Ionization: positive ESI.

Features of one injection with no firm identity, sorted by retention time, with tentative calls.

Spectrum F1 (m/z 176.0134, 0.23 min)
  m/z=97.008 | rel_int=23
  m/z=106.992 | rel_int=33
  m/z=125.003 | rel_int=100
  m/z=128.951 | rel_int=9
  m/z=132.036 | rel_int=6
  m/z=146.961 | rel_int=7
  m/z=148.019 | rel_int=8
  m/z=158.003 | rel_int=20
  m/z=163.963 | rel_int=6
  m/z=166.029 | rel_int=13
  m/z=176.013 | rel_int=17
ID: Likely inorganic or metal-containing ion. This scan alone may not settle the call. (p = 0.78)

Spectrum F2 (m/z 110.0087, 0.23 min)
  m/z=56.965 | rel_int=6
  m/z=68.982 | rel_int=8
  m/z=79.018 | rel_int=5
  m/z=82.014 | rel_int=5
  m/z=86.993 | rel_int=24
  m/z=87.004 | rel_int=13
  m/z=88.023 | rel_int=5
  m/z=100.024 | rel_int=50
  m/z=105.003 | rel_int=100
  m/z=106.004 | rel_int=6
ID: Probably not a sample metabolite as such: magnesium adduct ion, MgC3H4NO2+. (p = 0.88)

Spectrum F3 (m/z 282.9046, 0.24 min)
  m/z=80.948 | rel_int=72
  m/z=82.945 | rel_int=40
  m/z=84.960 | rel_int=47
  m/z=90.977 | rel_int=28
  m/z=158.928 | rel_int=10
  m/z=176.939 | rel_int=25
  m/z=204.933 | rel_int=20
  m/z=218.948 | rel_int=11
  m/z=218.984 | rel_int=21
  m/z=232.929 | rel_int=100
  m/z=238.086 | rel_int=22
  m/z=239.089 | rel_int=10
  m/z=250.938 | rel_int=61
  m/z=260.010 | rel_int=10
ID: Likely inorganic or metal-containing ion. (p = 0.80)

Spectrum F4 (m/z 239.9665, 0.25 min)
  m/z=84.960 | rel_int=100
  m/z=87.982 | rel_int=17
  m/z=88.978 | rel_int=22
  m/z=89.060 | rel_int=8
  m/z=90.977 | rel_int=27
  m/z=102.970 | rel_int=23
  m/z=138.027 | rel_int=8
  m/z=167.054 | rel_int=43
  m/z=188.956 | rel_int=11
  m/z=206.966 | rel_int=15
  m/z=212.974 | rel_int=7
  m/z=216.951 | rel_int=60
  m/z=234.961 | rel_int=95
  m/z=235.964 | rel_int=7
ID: Likely inorganic or metal-containing ion. (p = 0.80)

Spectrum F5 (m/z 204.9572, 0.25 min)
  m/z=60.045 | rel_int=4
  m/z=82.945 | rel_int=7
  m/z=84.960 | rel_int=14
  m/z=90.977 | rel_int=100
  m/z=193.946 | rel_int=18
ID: Likely inorganic or metal-containing ion. (p = 0.80)

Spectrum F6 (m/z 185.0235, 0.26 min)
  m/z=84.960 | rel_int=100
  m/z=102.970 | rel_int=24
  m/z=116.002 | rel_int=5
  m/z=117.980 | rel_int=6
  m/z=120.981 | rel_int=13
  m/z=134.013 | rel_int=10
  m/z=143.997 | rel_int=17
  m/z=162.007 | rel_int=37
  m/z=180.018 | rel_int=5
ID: Probably not a sample metabolite as such: calcium adduct ion, CaC5H9N2O3+. (p = 0.93)

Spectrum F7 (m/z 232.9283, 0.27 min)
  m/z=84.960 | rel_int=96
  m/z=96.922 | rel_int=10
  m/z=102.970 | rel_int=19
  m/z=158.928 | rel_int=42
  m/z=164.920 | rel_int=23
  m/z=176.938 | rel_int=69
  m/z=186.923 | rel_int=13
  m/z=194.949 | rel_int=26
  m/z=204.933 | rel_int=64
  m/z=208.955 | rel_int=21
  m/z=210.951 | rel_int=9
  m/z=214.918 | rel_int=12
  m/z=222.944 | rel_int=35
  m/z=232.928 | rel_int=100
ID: Likely inorganic or metal-containing ion. (p = 0.80)

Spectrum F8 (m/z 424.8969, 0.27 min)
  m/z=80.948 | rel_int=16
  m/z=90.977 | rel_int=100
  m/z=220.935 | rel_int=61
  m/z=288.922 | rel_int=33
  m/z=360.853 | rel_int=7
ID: Likely inorganic or metal-containing ion. This scan alone may not settle the call. (p = 0.78)

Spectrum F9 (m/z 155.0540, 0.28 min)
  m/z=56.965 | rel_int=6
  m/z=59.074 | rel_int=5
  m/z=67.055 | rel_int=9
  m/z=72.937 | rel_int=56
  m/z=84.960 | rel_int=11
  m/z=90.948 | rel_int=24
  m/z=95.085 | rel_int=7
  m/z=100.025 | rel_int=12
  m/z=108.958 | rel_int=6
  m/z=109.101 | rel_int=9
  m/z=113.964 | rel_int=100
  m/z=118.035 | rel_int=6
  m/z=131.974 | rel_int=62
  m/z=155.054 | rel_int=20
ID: Likely inorganic or metal-containing ion. (p = 0.80)

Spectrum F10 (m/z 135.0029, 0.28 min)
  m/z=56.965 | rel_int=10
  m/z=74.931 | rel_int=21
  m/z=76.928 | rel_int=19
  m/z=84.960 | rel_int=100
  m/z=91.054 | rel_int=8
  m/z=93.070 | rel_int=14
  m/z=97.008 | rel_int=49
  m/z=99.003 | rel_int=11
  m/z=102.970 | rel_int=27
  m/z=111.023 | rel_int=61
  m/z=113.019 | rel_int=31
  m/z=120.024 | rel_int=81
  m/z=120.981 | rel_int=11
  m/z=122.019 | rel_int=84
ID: No confident match or formula.

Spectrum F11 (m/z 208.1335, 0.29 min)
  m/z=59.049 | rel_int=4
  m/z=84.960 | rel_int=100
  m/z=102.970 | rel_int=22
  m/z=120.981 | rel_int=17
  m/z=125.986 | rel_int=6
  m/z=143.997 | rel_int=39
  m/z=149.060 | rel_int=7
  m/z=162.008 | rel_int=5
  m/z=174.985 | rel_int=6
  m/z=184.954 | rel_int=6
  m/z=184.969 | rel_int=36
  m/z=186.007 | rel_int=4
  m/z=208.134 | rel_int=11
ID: Best ion formula, uncertain: C12H18NO2+. Much of the strong signal is not assigned to this ion.

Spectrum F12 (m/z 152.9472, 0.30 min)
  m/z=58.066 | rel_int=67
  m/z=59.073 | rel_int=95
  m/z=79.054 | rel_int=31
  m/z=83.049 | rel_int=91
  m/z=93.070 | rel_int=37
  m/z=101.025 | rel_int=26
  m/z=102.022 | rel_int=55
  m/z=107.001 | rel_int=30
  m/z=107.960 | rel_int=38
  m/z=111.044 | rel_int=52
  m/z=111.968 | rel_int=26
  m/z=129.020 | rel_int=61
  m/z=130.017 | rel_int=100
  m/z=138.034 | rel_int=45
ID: Not annotated.

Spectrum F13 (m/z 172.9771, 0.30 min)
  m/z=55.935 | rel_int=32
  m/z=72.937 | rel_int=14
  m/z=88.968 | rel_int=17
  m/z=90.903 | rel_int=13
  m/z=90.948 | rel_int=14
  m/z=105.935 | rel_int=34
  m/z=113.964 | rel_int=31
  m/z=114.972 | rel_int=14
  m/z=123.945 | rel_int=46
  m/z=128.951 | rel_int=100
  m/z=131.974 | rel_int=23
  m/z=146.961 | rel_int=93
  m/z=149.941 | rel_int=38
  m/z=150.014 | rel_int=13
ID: Likely inorganic or metal-containing ion. (p = 0.80)

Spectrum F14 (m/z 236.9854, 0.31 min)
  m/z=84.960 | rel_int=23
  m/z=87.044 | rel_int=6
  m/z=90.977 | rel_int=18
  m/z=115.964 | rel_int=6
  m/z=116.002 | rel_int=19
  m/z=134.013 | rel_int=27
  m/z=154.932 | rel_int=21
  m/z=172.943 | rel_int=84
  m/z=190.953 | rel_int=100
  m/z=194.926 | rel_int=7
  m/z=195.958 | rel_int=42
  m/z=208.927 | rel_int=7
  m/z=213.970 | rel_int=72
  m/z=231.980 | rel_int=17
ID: Likely inorganic or metal-containing ion. (p = 0.80)

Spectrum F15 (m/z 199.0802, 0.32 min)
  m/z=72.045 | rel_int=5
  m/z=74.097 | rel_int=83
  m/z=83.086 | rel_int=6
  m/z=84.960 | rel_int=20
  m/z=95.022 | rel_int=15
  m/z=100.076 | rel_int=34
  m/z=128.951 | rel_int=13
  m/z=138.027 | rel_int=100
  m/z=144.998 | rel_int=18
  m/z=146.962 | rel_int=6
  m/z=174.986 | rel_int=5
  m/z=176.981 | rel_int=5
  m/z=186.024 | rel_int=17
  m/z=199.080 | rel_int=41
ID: Low-mass fragments fit 83.086 C6H11+, 72.045 C3H6NO+.
